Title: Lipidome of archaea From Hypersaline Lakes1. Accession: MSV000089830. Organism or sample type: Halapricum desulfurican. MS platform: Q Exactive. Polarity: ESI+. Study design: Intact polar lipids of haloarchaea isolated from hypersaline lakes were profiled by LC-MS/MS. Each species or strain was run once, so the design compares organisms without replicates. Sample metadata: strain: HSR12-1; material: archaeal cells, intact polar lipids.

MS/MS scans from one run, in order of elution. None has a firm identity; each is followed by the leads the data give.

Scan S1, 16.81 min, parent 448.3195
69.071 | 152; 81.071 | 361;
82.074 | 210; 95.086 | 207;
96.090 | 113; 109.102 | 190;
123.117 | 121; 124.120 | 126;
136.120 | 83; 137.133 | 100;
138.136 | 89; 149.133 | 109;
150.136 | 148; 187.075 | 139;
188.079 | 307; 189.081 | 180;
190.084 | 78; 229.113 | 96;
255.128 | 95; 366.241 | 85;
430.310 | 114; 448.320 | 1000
Losses from the precursor: H2O to 430.310. Small ions: 149.133 C11H17+, 137.133 C10H17+, 123.117 C9H15+, 109.102 C8H13+, 95.086 C7H11+, 81.071 C6H9+.

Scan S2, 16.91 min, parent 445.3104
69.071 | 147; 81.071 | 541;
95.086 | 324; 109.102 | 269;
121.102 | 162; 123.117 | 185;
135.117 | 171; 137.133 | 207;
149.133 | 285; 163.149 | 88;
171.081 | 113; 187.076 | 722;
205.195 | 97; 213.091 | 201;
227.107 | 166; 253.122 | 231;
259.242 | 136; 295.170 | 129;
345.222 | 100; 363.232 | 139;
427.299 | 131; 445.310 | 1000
[M+H]+ of C31H40O2; probably Menaquinone-4, CC(C)=CCCC(C)=CCCC(C)=CCCC(C)=CCC1=C(C)C(=O)c2ccccc2C1=O or a near isomer. Likely class: Prenol lipids. Confidence 0.85.
Structure candidates for C31H40O2 [M+H]+, most likely first: Menaquinone-4, CC(C)=CCCC(C)=CCCC(C)=CCCC(C)=CCC1=C(C)C(=O)c2ccccc2C1=O, p=0.25; CC(C)=CCCC(C)=CCCC(C)=CCCC1(C)C=Cc2c(C)c(O)c3ccccc3c2O1, p=0.04; not listed, p=0.71
Assigned peaks: 69.071: C5H9+; 81.071: C6H9+; 95.086: C7H11+; 109.102: C8H13+; 121.102: C9H13+; 123.117: C9H15+; 135.117: C10H15+; 137.133: C10H17+; 149.133: C11H17+; 163.149: C12H19+; 171.081: C12H11O+; 187.076: C12H11O2+; 205.195: C15H25+; 213.091: C14H13O2+; 227.107: C15H15O2+; 345.222: C25H29O+; 445.310: precursor

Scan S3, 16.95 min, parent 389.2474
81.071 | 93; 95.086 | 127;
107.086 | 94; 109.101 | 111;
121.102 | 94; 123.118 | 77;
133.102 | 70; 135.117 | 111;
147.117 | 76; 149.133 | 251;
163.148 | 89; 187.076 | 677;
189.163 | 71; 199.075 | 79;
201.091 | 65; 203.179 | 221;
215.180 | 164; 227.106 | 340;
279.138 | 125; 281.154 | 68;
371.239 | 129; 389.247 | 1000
Losses from the precursor: H2O to 371.239. Small ions: 149.133 C11H17+, 147.117 C11H15+, 135.117 C10H15+, 133.102 C10H13+, 123.118 C9H15+, 121.102 C9H13+, 109.101 C8H13+, 107.086 C8H11+, 95.086 C7H11+, 81.071 C6H9+.

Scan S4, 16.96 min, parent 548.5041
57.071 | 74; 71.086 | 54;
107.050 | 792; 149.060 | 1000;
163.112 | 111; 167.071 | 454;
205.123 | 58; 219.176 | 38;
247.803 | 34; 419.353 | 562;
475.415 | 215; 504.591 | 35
[M+NH4]+ of C35H62O3; probably Irganox 1076, CCCCCCCCCCCCCCCCCCOC(=O)CCc1cc(C(C)(C)C)c(O)c(C(C)(C)C)c1 or a near isomer. Likely class: Fatty Acyls. Confidence 0.73.
Structure candidates for C35H62O3 [M+NH4]+, most likely first: Irganox 1076, CCCCCCCCCCCCCCCCCCOC(=O)CCc1cc(C(C)(C)C)c(O)c(C(C)(C)C)c1, p=0.73; octadecyl 3-(2,3-ditert-butyl-4-hydroxyphenyl)propanoate, CCCCCCCCCCCCCCCCCCOC(=O)CCc1ccc(O)c(C(C)(C)C)c1C(C)(C)C, p=0.05; not listed, p=0.22
Assigned peaks: 57.071: C4H9+; 71.086: C5H11+; 107.050: C7H7O+; 149.060: C9H9O2+; 163.112: C11H15O+; 167.071: C9H11O3+; 205.123: C13H17O2+; 419.353: C27H47O3+; 475.415: C31H55O3+ (loss of C4H11N)

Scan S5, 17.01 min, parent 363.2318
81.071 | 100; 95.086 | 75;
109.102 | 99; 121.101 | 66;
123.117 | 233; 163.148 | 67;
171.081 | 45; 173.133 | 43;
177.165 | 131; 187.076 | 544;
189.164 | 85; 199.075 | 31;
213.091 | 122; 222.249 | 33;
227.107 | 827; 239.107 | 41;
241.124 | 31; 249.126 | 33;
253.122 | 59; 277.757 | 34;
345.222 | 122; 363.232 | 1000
Tentative composition C25H31O2+. Confidence 0.65.
Structure candidates for C25H30O2 [M+H]+, most likely first: CC(C)=CCC(C)=CCCC(C)=CCC1=C(C)C(=O)c2ccccc2C1=O, p=0.07; CC(C)=CCCC(C)=CCCC(C)=CCC1=CC(=O)c2ccccc2C1=O, p=0.04; not listed, p=0.89
Assigned peaks: 81.071: C6H9+; 95.086: C7H11+; 109.102: C8H13+; 121.101: C9H13+; 123.117: C9H15+; 163.148: C12H19+; 171.081: C12H11O+; 173.133: C13H17+; 177.165: C13H21+; 187.076: C12H11O2+; 189.164: C14H21+; 213.091: C14H13O2+; 227.107: C15H15O2+; 239.107: C16H15O2+; 345.222: C25H29O+ (loss of H2O); 363.232: precursor

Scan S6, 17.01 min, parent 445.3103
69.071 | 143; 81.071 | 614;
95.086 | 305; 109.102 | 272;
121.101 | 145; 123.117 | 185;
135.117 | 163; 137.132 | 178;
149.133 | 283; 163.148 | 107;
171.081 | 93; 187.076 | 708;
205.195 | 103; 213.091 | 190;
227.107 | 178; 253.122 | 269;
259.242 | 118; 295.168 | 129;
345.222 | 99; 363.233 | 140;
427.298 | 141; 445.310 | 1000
[M+H]+ of C31H40O2; probably Menaquinone-4, CC(C)=CCCC(C)=CCCC(C)=CCCC(C)=CCC1=C(C)C(=O)c2ccccc2C1=O or a near isomer. Likely class: Prenol lipids. Confidence 0.85.
Structure candidates for C31H40O2 [M+H]+, most likely first: Menaquinone-4, CC(C)=CCCC(C)=CCCC(C)=CCCC(C)=CCC1=C(C)C(=O)c2ccccc2C1=O, p=0.25; CC(C)=CCCC(C)=CCCC(C)=CCCC1(C)C=Cc2c(C)c(O)c3ccccc3c2O1, p=0.04; not listed, p=0.71
Assigned peaks: 69.071: C5H9+; 81.071: C6H9+; 95.086: C7H11+; 109.102: C8H13+; 121.101: C9H13+; 123.117: C9H15+; 135.117: C10H15+; 137.132: C10H17+; 149.133: C11H17+; 163.148: C12H19+; 171.081: C12H11O+; 187.076: C12H11O2+; 205.195: C15H25+; 227.107: C15H15O2+; 345.222: C25H29O+; 363.233: C25H31O2+ (loss of C6H10); 445.310: precursor

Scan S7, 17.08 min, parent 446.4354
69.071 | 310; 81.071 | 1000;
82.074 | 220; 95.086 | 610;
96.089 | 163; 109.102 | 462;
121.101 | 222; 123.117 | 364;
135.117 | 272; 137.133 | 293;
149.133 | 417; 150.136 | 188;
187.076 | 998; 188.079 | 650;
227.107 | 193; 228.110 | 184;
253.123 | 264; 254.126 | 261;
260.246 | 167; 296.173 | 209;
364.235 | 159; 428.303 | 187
Small ions: 149.133 C11H17+, 123.117 C9H15+, 121.101 C9H13+, 109.102 C8H13+, 95.086 C7H11+, 81.071 C6H9+.

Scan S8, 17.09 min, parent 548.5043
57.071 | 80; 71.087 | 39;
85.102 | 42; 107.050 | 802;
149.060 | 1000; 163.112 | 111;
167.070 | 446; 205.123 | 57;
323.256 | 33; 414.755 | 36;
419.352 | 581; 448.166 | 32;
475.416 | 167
[M+NH4]+ of C35H62O3; probably Irganox 1076, CCCCCCCCCCCCCCCCCCOC(=O)CCc1cc(C(C)(C)C)c(O)c(C(C)(C)C)c1 or a near isomer. Confidence 0.73.
Structure candidates for C35H62O3 [M+NH4]+, most likely first: Irganox 1076, CCCCCCCCCCCCCCCCCCOC(=O)CCc1cc(C(C)(C)C)c(O)c(C(C)(C)C)c1, p=0.73; octadecyl 3-(2,3-ditert-butyl-4-hydroxyphenyl)propanoate, CCCCCCCCCCCCCCCCCCOC(=O)CCc1ccc(O)c(C(C)(C)C)c1C(C)(C)C, p=0.05; not listed, p=0.22
Assigned peaks: 57.071: C4H9+; 85.102: C6H13+; 107.050: C7H7O+; 149.060: C9H9O2+; 163.112: C11H15O+; 167.070: C9H11O3+; 205.123: C13H17O2+; 475.416: C31H55O3+ (loss of C4H11N)

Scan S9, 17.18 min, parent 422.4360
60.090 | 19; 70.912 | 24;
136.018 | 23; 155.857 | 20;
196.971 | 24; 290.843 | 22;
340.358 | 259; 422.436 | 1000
Tentative composition C28H56NO+.

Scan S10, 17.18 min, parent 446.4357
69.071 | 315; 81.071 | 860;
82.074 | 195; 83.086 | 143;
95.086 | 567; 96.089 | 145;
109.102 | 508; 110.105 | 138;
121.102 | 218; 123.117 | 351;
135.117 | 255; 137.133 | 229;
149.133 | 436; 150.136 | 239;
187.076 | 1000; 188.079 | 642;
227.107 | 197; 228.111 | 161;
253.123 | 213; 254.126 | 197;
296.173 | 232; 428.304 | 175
Small ions: 149.133 C11H17+, 135.117 C10H15+, 123.117 C9H15+, 121.102 C9H13+, 109.102 C8H13+, 95.086 C7H11+, 83.086 C6H11+, 81.071 C6H9+.

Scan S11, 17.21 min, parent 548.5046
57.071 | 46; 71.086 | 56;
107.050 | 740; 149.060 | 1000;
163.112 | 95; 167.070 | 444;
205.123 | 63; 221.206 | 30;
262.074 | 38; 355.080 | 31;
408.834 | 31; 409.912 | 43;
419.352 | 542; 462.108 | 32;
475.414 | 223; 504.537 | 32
[M+NH4]+ of C35H62O3; probably Irganox 1076, CCCCCCCCCCCCCCCCCCOC(=O)CCc1cc(C(C)(C)C)c(O)c(C(C)(C)C)c1 or a near isomer. Likely class: Fatty Acyls. Confidence 0.73.
Structure candidates for C35H62O3 [M+NH4]+, most likely first: Irganox 1076, CCCCCCCCCCCCCCCCCCOC(=O)CCc1cc(C(C)(C)C)c(O)c(C(C)(C)C)c1, p=0.73; octadecyl 3-(2,3-ditert-butyl-4-hydroxyphenyl)propanoate, CCCCCCCCCCCCCCCCCCOC(=O)CCc1ccc(O)c(C(C)(C)C)c1C(C)(C)C, p=0.05; not listed, p=0.22
Assigned peaks: 57.071: C4H9+; 71.086: C5H11+; 107.050: C7H7O+; 149.060: C9H9O2+; 163.112: C11H15O+; 167.070: C9H11O3+; 205.123: C13H17O2+

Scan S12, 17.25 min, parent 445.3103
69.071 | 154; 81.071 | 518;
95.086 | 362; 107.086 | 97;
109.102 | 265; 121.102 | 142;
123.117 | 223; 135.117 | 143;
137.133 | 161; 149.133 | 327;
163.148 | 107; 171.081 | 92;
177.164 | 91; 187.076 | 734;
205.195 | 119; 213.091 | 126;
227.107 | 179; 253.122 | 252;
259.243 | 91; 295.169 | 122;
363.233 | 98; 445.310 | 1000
[M+H]+ of C31H40O2; probably Menaquinone-4, CC(C)=CCCC(C)=CCCC(C)=CCCC(C)=CCC1=C(C)C(=O)c2ccccc2C1=O or a near isomer. Likely class: Prenol lipids. Confidence 0.85.
Structure candidates for C31H40O2 [M+H]+, most likely first: Menaquinone-4, CC(C)=CCCC(C)=CCCC(C)=CCCC(C)=CCC1=C(C)C(=O)c2ccccc2C1=O, p=0.25; CC(C)=CCCC(C)=CCCC(C)=CCCC1(C)C=Cc2c(C)c(O)c3ccccc3c2O1, p=0.04; not listed, p=0.71
Assigned peaks: 69.071: C5H9+; 81.071: C6H9+; 95.086: C7H11+; 107.086: C8H11+; 109.102: C8H13+; 121.102: C9H13+; 123.117: C9H15+; 135.117: C10H15+; 137.133: C10H17+; 149.133: C11H17+; 163.148: C12H19+; 171.081: C12H11O+; 177.164: C13H21+; 187.076: C12H11O2+; 213.091: C14H13O2+; 227.107: C15H15O2+; 259.243: C19H31+; 363.233: C25H31O2+ (loss of C6H10); 445.310: precursor

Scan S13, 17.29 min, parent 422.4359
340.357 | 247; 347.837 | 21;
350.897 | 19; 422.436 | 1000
Ion formula C28H56NO+; adduct and structure open.

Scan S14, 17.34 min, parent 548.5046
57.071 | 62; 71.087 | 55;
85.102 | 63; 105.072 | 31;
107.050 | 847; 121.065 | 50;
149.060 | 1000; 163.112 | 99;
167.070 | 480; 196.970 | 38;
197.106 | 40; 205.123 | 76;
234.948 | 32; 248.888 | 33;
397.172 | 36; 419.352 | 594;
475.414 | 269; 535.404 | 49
[M+NH4]+ of C35H62O3; probably Irganox 1076, CCCCCCCCCCCCCCCCCCOC(=O)CCc1cc(C(C)(C)C)c(O)c(C(C)(C)C)c1 or a near isomer. Likely class: Fatty Acyls. Confidence 0.73.
Structure candidates for C35H62O3 [M+NH4]+, most likely first: Irganox 1076, CCCCCCCCCCCCCCCCCCOC(=O)CCc1cc(C(C)(C)C)c(O)c(C(C)(C)C)c1, p=0.73; octadecyl 3-(2,3-ditert-butyl-4-hydroxyphenyl)propanoate, CCCCCCCCCCCCCCCCCCOC(=O)CCc1ccc(O)c(C(C)(C)C)c1C(C)(C)C, p=0.05; not listed, p=0.22
Assigned peaks: 57.071: C4H9+; 71.087: C5H11+; 85.102: C6H13+; 107.050: C7H7O+; 121.065: C8H9O+; 149.060: C9H9O2+; 163.112: C11H15O+; 167.070: C9H11O3+; 205.123: C13H17O2+

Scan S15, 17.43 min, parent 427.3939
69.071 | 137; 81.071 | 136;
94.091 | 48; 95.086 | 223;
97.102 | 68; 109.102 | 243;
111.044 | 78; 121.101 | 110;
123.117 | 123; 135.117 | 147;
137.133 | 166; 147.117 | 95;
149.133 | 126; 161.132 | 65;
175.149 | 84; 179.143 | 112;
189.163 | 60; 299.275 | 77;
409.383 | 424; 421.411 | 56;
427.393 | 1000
Small ions: 149.133 C11H17+, 147.117 C11H15+, 137.133 C10H17+, 135.117 C10H15+, 123.117 C9H15+, 121.101 C9H13+, 111.044 C6H7O2+, 109.102 C8H13+, 97.102 C7H13+, 95.086 C7H11+, 81.071 C6H9+, 69.071 C5H9+.

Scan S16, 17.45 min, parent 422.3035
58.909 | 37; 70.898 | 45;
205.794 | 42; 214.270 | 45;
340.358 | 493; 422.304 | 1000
Tentative composition C23H45KNO3+. This ion alone may not settle the call.

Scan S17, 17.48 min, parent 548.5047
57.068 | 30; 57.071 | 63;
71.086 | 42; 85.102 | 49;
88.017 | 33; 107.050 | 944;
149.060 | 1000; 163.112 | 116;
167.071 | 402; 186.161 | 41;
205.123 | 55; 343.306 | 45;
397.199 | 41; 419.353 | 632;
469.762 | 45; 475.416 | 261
[M+NH4]+ of C35H62O3; probably Irganox 1076, CCCCCCCCCCCCCCCCCCOC(=O)CCc1cc(C(C)(C)C)c(O)c(C(C)(C)C)c1 or a near isomer. Likely class: Fatty Acyls. Confidence 0.73.
Structure candidates for C35H62O3 [M+NH4]+, most likely first: Irganox 1076, CCCCCCCCCCCCCCCCCCOC(=O)CCc1cc(C(C)(C)C)c(O)c(C(C)(C)C)c1, p=0.73; octadecyl 3-(2,3-ditert-butyl-4-hydroxyphenyl)propanoate, CCCCCCCCCCCCCCCCCCOC(=O)CCc1ccc(O)c(C(C)(C)C)c1C(C)(C)C, p=0.05; not listed, p=0.22
Assigned peaks: 57.071: C4H9+; 71.086: C5H11+; 85.102: C6H13+; 107.050: C7H7O+; 149.060: C9H9O2+; 163.112: C11H15O+; 167.071: C9H11O3+; 205.123: C13H17O2+; 475.416: C31H55O3+ (loss of C4H11N)

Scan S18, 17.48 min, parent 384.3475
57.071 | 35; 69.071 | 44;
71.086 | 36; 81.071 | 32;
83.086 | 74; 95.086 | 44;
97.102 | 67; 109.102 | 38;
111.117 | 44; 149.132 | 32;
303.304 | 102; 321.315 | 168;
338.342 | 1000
Ion formula C23H46NO3+; adduct and structure open.

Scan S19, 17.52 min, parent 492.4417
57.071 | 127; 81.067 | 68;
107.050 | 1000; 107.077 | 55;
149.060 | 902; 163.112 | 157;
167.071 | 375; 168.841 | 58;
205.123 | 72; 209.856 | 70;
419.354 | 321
Tentatively octadecyl 3-(3-tert-butyl-4-hydroxyphenyl)propanoate, CCCCCCCCCCCCCCCCCCOC(=O)CCc1ccc(O)c(C(C)(C)C)c1 or a related isomer (C31H54O3, [M+NH4]+). Likely class: Fatty Acyls. Confidence 0.52.
Structure candidates for C31H54O3 [M+NH4]+, most likely first: octadecyl 3-(3-tert-butyl-4-hydroxyphenyl)propanoate, CCCCCCCCCCCCCCCCCCOC(=O)CCc1ccc(O)c(C(C)(C)C)c1, p=0.41; tetradecyl 3-(3,5-ditert-butyl-4-hydroxyphenyl)propanoate, CCCCCCCCCCCCCCOC(=O)CCc1cc(C(C)(C)C)c(O)c(C(C)(C)C)c1, p=0.04; not listed, p=0.55
Assigned peaks: 57.071: C4H9+; 107.050: C7H7O+; 149.060: C9H9O2+; 163.112: C11H15O+; 167.071: C9H11O3+; 205.123: C13H17O2+; 419.354: C27H47O3+ (loss of C4H11N)

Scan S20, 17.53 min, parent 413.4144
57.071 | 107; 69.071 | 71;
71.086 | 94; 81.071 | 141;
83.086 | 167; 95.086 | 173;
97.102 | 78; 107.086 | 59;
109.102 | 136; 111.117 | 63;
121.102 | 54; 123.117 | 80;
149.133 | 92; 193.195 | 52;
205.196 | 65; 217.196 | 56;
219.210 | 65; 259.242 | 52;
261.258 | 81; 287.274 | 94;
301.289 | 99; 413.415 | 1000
Tentative composition C30H53+. Confidence 0.59.
Assigned peaks: 57.071: C4H9+; 69.071: C5H9+; 71.086: C5H11+; 81.071: C6H9+; 83.086: C6H11+; 95.086: C7H11+; 97.102: C7H13+; 107.086: C8H11+; 109.102: C8H13+; 111.117: C8H15+; 121.102: C9H13+; 123.117: C9H15+; 149.133: C11H17+; 193.195: C14H25+; 205.196: C15H25+; 217.196: C16H25+; 259.242: C19H31+; 261.258: C19H33+; 287.274: C21H35+; 413.415: precursor

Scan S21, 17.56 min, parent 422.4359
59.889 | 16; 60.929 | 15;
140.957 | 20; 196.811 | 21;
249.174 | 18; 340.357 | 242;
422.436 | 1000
Tentative composition C28H56NO+.

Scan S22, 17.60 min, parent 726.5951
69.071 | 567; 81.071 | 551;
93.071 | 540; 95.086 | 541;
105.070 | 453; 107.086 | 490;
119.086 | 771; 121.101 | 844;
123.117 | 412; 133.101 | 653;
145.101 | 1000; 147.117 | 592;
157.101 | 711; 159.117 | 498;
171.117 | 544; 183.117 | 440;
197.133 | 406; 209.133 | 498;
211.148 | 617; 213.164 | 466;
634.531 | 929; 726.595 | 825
Small ions: 159.117 C12H15+, 157.101 C12H13+, 147.117 C11H15+, 145.101 C11H13+, 133.101 C10H13+, 123.117 C9H15+, 121.101 C9H13+, 119.086 C9H11+, 107.086 C8H11+, 105.070 C8H9+, 95.086 C7H11+, 93.071 C7H9+, 81.071 C6H9+.
